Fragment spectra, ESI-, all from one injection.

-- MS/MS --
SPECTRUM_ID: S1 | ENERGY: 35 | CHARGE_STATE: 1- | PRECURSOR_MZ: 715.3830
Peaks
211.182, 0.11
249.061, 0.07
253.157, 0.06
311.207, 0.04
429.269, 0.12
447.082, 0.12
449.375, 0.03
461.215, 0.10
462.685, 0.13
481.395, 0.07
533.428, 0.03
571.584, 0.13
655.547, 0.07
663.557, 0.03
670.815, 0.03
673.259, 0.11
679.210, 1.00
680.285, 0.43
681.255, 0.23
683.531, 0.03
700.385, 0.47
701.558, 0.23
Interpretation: Best ion formula, uncertain: C37H60ClO11-. Another ion of the same compound would help confirm this. Some main peaks are unassigned, so the spectrum may be mixed. Retention time: 95.4 min.

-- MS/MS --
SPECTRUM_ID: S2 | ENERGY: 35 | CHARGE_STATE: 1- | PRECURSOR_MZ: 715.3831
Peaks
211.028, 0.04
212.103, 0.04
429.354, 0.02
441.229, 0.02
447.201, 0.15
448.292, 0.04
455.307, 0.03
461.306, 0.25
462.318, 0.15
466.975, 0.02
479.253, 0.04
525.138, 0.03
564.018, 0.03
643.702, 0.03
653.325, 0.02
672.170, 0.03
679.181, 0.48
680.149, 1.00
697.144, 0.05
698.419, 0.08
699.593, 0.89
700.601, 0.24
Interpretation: Best ion formula, uncertain: C37H60ClO11-. Another ion of the same compound would help confirm this. Some main peaks are unassigned, so the spectrum may be mixed. Retention time: 95.5 min.

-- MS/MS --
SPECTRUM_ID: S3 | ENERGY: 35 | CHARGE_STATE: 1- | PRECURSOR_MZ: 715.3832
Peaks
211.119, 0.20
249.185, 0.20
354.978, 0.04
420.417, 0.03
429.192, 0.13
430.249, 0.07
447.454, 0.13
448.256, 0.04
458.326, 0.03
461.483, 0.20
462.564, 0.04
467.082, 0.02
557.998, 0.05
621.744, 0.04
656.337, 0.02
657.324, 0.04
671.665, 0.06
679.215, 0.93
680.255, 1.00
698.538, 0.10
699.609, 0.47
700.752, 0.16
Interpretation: Best ion formula, uncertain: C37H60ClO11-. Another ion of the same compound would help confirm this. Some main peaks are unassigned, so the spectrum may be mixed. Retention time: 95.3 min.

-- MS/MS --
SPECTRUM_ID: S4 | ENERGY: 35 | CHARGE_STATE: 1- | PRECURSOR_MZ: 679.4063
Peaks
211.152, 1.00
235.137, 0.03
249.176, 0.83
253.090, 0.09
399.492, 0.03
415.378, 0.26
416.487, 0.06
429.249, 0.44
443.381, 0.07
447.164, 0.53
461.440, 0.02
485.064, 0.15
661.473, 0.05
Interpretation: Best ion formula, uncertain: C37H59O11-. This scan alone may not settle the call. Some main peaks are unassigned, so the spectrum may be mixed. Retention time: 95.5 min.

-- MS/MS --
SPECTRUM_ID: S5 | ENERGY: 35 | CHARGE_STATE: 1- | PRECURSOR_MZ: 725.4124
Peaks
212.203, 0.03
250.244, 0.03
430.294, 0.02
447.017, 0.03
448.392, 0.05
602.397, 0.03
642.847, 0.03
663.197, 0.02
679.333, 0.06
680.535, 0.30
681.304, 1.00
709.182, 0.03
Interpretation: Best ion formula, uncertain: C38H61O13-. This scan alone may not settle the call. Some main peaks are unassigned, so the spectrum may be mixed. Retention time: 95.5 min.

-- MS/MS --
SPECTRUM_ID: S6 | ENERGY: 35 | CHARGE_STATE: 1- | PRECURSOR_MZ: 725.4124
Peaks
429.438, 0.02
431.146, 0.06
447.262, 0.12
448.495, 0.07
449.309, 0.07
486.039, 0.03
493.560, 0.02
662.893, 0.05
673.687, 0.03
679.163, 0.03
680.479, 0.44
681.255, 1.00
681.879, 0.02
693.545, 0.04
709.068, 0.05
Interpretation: Best ion formula, uncertain: C38H61O13-. This scan alone may not settle the call. Some main peaks are unassigned, so the spectrum may be mixed. Retention time: 95.3 min.

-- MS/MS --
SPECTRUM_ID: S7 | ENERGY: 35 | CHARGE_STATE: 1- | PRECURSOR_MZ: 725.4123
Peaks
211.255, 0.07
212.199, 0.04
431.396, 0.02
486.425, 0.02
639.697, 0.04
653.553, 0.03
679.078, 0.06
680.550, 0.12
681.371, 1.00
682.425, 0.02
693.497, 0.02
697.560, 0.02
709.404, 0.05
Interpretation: Best ion formula, uncertain: C38H61O13-. This scan alone may not settle the call. Some main peaks are unassigned, so the spectrum may be mixed. Retention time: 95.4 min.

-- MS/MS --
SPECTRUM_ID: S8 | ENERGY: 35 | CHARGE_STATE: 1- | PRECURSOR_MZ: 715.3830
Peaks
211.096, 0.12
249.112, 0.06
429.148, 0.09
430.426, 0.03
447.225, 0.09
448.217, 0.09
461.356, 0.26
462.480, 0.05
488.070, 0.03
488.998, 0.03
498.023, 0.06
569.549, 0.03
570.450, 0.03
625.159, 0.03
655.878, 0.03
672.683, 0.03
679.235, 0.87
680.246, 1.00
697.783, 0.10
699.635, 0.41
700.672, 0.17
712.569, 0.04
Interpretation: Best ion formula, uncertain: C37H60ClO11-. Another ion of the same compound would help confirm this. Some main peaks are unassigned, so the spectrum may be mixed. Retention time: 95.4 min.

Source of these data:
Listed for the study as a whole: Petroselinum crispum, blank sample
MS platform: LTQ-FT (Thermo Fisher Scientific)
Sample: treatment: greenhouse grown, 15N labeled; tissue: shoot; organism: Petroselinum crispum; cultivar: Paramount
Project: LC-MS analysis of parsley
